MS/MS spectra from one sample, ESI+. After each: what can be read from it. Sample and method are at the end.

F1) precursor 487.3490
59.0497 0.40 C3H7O+ | 73.9742 0.23 | 90.8615 0.25 | 131.0703 1.00 C6H11O3+ | 175.1484 0.25 C13H19+ | 347.0814 0.25 | 382.0017 0.26 | 460.0194 0.26
Identity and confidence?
[M+Na]+ of C27H48N2O4; probably 1,3-diaminopropane-CA, CC(CCC(=O)NCCCN)C1CCC2C3C(O)CC4CC(O)CCC4(C)C3CC(O)C12C or a near isomer. Likely class: Steroids and steroid derivatives. Another ion of the same compound would help confirm this. Retention time: 4.0 min.

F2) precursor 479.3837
70.0653 0.08 C4H8N+ | 72.0810 0.34 C4H10N+ | 89.1074 0.04 C4H13N2+ | 128.1067 0.05 C7H14NO+ | 133.8422 0.03 | 183.1536 0.04 | 241.2870 0.04 | 408.3250 0.12 C28H42NO+ (H9NO3 lost) | 411.2108 0.04 | 425.3523 0.18 C28H45N2O+ (3 H2O lost) | 443.3617 0.12 C28H47N2O2+ (2 H2O lost) | 461.3727 0.08 C28H49N2O3+ (H2O lost) | 479.3832 1.00 C28H51N2O4+ precursor
Annotation?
[M+H]+ of C28H50N2O4; probably Putrescine-CA, CC(CCC(=O)NCCCCN)C1CCC2C3C(O)CC4CC(O)CCC4(C)C3CC(O)C12C or a near isomer. Likely class: Steroids and steroid derivatives. Retention time: 4.1 min.
Ranked candidates for C28H50N2O4 [M+H]+: Putrescine-CA, CC(CCC(=O)NCCCCN)C1CCC2C3C(O)CC4CC(O)CCC4(C)C3CC(O)C12C (0.24); CC(CCC(=O)NCCCCN)C1C(O)CC2C3C(O)CC4CC(O)CCC4(C)C3CCC21C (in silico) (0.06); not listed (0.70)

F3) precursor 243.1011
105.0697 0.15 C8H9+ (C7H6O3 lost) | 107.0490 0.48 C7H7O+ hydroxybenzyl | 123.0439 0.75 C7H7O2+ (C8H8O lost) | 133.0645 1.00 C9H9O+ (C6H6O2 lost) | 202.0323 0.07 | 216.0478 0.75 | 243.1012 0.05 C15H15O3+ precursor
Which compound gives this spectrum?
[M+H]+ of C15H14O3, probably Equol, Oc1ccc(C2COc3cc(O)ccc3C2)cc1. Likely class: Isoflavonoids. Retention time: 4.2 min.
Ranked candidates for C15H14O3 [M+H]+: Equol, Oc1ccc(C2COc3cc(O)ccc3C2)cc1 (0.88); not listed (0.12)

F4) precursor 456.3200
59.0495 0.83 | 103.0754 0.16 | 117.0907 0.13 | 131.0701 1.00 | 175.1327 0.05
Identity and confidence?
Small ions: 131.0701 C6H11O3+, 117.0907 C6H13O2+, 103.0754 C5H11O2+, 59.0495 C3H7O+. Candidate ion formulas, none certain: C27H42N3O3+ 0.14. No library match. Retention time: 4.3 min.

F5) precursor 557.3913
59.0495 0.09 C3H7O+ | 131.0702 0.23 C6H11O3+ | 258.2554 0.05 | 264.8063 0.05 | 356.8781 0.06 | 469.2623 0.05 | 494.1708 0.06 | 557.3922 1.00 C31H54N2NaO5+ precursor
Identity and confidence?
C31H54N2NaO5+; most likely C31H54N2O5 as [M+Na]+. No structure assigned. Likely class: Steroids and steroid derivatives. Another ion of the same compound would help confirm this. Retention time: 4.6 min.

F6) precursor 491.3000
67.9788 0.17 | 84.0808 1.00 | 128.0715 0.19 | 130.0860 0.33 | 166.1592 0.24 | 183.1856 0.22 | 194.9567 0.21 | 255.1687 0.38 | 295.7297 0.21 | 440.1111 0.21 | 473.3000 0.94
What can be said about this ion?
Small ions: 166.1592 C11H20N+, 130.0860 C6H12NO2+, 84.0808 C5H10N+. Commonly read as 84.0808 (lysine or pipecolate immonium), though other structures fit. No confident formula. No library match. Retention time: 4.7 min.

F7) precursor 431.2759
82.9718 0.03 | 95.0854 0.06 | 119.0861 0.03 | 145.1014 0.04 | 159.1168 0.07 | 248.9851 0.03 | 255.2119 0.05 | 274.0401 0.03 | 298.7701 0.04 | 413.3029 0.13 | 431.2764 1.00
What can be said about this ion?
Composition C24H40NaO5+; not identified further. This scan alone may not settle the call. Retention time: 4.7 min.

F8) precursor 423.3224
66.8849 0.03 | 67.0545 0.04 C5H7+ | 72.0809 0.07 C4H10N+ | 81.0699 0.05 C6H9+ | 95.0851 0.04 C7H11+ | 107.0853 0.05 C8H11+ | 109.0645 0.04 C7H9O+ | 109.1010 0.05 C8H13+ | 114.0914 0.41 C6H12NO+ | 115.0865 0.21 C5H11N2O+ | 119.0852 0.05 C9H11+ | 131.1177 0.21 C6H15N2O+ | 133.1014 0.07 C10H13+ | 145.1011 0.05 C11H13+ | 157.0977 0.19 C7H13N2O2+ | 159.1171 0.06 C12H15+ | 175.1474 0.05 C13H19+ | 201.1642 0.06 C15H21+ | 229.1942 0.08 C17H25+ (C7H18N2O4 lost) | 257.1888 0.27 | 304.9018 0.04 | 387.2982 0.05 | 405.3094 0.29 C24H41N2O3+ (H2O lost) | 423.3203 1.00 C24H43N2O4+ precursor
Identity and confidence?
C24H43N2O4+; most likely C24H42N2O4 as [M+H]+. No structure assigned. Retention time: 4.8 min.

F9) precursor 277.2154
67.0545 0.06 C5H7+ | 79.0543 0.05 C6H7+ (C12H22O2 lost) | 81.0698 0.08 C6H9+ (C12H20O2 lost) | 93.0698 0.06 C7H9+ (C11H20O2 lost) | 95.0854 0.05 C7H11+ (C11H18O2 lost) | 107.0855 0.07 C8H11+ (C10H18O2 lost) | 121.1009 0.20 C9H13+ (C9H16O2 lost) | 123.0437 1.00 C7H7O2+ (C11H22 lost) | 135.1165 0.12 C10H15+ (C8H14O2 lost) | 149.0595 0.05 C9H9O2+ (C9H20 lost) | 149.1321 0.04 C11H17+ (C7H12O2 lost) | 163.0750 0.11 C10H11O2+ (C8H18 lost) | 277.2153 0.20 C18H29O2+ precursor
What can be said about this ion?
Composition C18H29O2+; not identified further. This scan alone may not settle the call. Retention time: 5.1 min.

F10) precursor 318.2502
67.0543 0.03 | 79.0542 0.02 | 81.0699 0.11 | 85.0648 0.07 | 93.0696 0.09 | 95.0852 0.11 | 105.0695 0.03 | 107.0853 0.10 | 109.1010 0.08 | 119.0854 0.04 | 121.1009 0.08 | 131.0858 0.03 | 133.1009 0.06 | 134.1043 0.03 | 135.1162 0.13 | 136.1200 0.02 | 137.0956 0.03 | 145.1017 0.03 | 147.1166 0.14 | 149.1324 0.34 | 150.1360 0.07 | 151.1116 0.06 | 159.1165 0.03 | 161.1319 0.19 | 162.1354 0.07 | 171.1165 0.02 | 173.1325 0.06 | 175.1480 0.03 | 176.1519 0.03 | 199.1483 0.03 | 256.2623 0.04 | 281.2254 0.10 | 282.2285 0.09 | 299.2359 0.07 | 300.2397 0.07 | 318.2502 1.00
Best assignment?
C21H33O2+; most likely C21H32O2 as [M+H]+. No structure assigned. What was isolated is the M+1 isotope of that ion. Retention time: 5.1 min.

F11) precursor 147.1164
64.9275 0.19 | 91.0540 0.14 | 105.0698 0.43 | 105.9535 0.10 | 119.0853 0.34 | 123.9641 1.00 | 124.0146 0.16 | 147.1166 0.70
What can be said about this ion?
Tentative composition C11H15+. Retention time: 5.1 min.

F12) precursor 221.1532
81.0699 0.22 C6H9+ (C8H12O2 lost) | 85.0648 0.08 C5H9O+ (C9H12O lost) | 93.0697 0.15 C7H9+ (C7H12O2 lost) | 95.0854 0.09 C7H11+ (C7H10O2 lost) | 105.0698 0.18 C8H9+ (C6H12O2 lost) | 107.0854 0.36 C8H11+ (C6H10O2 lost) | 113.9635 0.05 | 119.0857 0.21 C9H11+ (C5H10O2 lost) | 121.1009 0.11 C9H13+ (C5H8O2 lost) | 133.1010 0.12 C10H13+ (C4H8O2 lost) | 138.9586 0.18 | 143.0848 0.10 C11H11+ (C3H10O2 lost) | 156.9693 0.34 | 159.1162 0.19 C12H15+ (C2H6O2 lost) | 161.1323 1.00 C12H17+ (C2H4O2 lost) | 165.0911 0.10 C10H13O2+ (C4H8 lost) | 175.1473 0.15 C13H19+ (CH2O2 lost) | 185.1327 0.19 C14H17+ (2 H2O lost) | 203.1428 0.34 C14H19O+ (H2O lost) | 221.1523 0.48 C14H21O2+ precursor
Best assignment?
C14H21O2+; most likely C14H20O2 as [M+H]+. No structure assigned. Retention time: 5.2 min.

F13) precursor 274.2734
56.9161 0.01 | 57.0703 0.01 C4H9+ | 67.0545 0.02 C5H7+ | 70.0653 0.05 C4H8N+ | 71.0857 0.01 C5H11+ | 81.0697 0.03 C6H9+ (C10H27NO2 lost) | 88.0756 0.06 C4H10NO+ (C12H26O lost) | 93.0697 0.02 C7H9+ (C9H27NO2 lost) | 95.0853 0.06 C7H11+ (C9H25NO2 lost) | 102.0914 0.01 C5H12NO+ (C11H24O lost) | 105.0695 0.04 | 106.0860 0.06 C4H12NO2+ (C12H24 lost) | 107.0853 0.08 C8H11+ (C8H25NO2 lost) | 109.1009 0.05 C8H13+ (C8H23NO2 lost) | 119.0850 0.03 | 121.1009 0.03 C9H13+ (C7H23NO2 lost) | 133.1003 0.08 | 135.1167 0.05 C10H15+ (C6H21NO2 lost) | 145.1006 0.02 | 147.1167 0.07 | 161.1322 0.07 | 175.1478 0.01 | 229.1949 0.01 | 229.9734 0.01 | 239.1783 0.02 | 255.2508 0.02 | 256.2615 0.06 | 257.1894 0.05 | 274.2733 1.00 C16H36NO2+ precursor
What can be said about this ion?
Tentative composition C16H36NO2+. Retention time: 5.2 min.
Ranked candidates for C16H32O2 [M+NH4]+: Palmitic acid, CCCCCCCCCCCCCCCC(=O)O (0.10); not listed (0.90)

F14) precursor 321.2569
63.9277 0.02 | 81.0700 0.04 C6H9+ | 91.0541 0.03 C7H7+ | 95.0855 0.05 C7H11+ | 131.0854 0.03 C10H11+ (C14H22 lost) | 137.0599 0.17 | 147.1167 0.02 C11H15+ (C13H18 lost) | 149.1331 0.03 C11H17+ (C13H16 lost) | 159.1169 0.04 C12H15+ (C12H18 lost) | 161.1329 0.04 C12H17+ (C12H16 lost) | 169.1001 0.03 C13H13+ (C11H20 lost) | 173.1324 0.09 C13H17+ (C11H16 lost) | 199.1478 0.03 C15H19+ (C9H14 lost) | 211.1483 0.04 C16H19+ (C8H14 lost) | 213.1636 0.03 C16H21+ (C8H12 lost) | 225.1638 0.05 C17H21+ (C7H12 lost) | 240.1957 0.03 | 265.1943 0.05 C20H25+ (C4H8 lost) | 279.2105 0.04 C21H27+ (C3H6 lost) | 321.2573 1.00 C24H33+ precursor
Best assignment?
Tentative composition C24H33+. This scan alone may not settle the call. Retention time: 5.3 min.
Ranked candidates for C24H36O2 [M+H-2H2O]+: CC12CCC(O)CC1=CC(O)C1C2CCC2(C)C(C3=CCCC3)CCC12 (0.26); CC#CC(C)(O)C1CCC2C3CC=C4CC(O)CCC4(C)C3CCC21C (0.05); CC12CCC(C3=CCCC3)CC1=CC(O)C1C2CCC2(C)C(O)CCC12 (0.05); C=CCC1(O)CC2C3CC=C4CC(O)CCC4(C)C3CCC2(C)C1=CC (0.03); not listed (0.61)

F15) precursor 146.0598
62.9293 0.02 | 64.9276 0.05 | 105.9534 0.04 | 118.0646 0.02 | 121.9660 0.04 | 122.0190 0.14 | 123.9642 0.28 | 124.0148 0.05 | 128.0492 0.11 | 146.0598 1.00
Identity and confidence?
Composition C9H8NO+; not identified further. Retention time: 5.9 min.

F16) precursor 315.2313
75.9966 0.06 | 79.0544 0.09 C6H7+ | 81.0699 0.44 C6H9+ | 93.0702 0.25 C7H9+ | 95.0856 0.08 C7H11+ | 107.0858 0.35 C8H11+ | 119.0853 0.07 C9H11+ (C12H20O2 lost) | 121.1014 0.07 C9H13+ (C12H18O2 lost) | 131.0868 0.07 | 132.1431 0.06 | 147.1172 0.13 C11H15+ (C10H16O2 lost) | 149.1328 0.08 C11H17+ (C10H14O2 lost) | 161.1328 0.12 C12H17+ (C9H14O2 lost) | 162.8825 0.07 | 175.1488 0.08 C13H19+ (C8H12O2 lost) | 185.1331 0.07 C14H17+ (C7H14O2 lost) | 304.9359 0.06 | 315.2308 1.00 C21H31O2+ precursor
Identity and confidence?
C21H31O2+; most likely C21H30O2 as [M+H]+. No structure assigned. Likely class: Steroids and steroid derivatives. Retention time: 6.5 min.
Ranked candidates for C21H30O2 [M+H]+: CC12CCC=CC1=CCC1C2CCC2(C)C(C(=O)CO)CCC12 (0.25); CC12CCC3C4CCCC=C4CCC3C1CCC21CCC(=O)O1 (0.05); CC12CC=CC=C1CCC1C2CCC2(C)C(CC(=O)O)CCC12 (0.03); CC(=O)C1=CC=C2C3CCC4CC(O)CCC4(C)C3CCC12C (in silico) (0.03); not listed (0.64)

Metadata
Species: Rattus
Instrument: Q Exactive
Preparation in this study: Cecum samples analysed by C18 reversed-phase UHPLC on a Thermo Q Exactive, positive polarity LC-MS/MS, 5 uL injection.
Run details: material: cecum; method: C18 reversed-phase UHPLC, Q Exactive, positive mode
Study: SEED - Rat Cecum
